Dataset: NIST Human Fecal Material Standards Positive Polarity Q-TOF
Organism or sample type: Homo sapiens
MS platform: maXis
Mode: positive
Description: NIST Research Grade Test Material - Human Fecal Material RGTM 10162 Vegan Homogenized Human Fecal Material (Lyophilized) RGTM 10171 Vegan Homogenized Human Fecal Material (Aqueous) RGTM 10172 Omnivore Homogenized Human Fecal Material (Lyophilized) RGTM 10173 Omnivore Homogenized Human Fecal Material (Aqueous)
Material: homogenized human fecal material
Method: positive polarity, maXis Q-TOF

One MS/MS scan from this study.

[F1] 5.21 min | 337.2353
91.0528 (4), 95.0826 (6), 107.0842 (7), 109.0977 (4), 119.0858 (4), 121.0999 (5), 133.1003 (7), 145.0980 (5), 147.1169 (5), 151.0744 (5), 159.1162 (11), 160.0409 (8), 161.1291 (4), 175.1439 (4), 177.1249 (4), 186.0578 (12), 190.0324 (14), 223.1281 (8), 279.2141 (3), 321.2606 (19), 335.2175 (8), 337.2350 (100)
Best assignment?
Best ion formula, uncertain: C20H33O4+. A better scan would help confirm this.
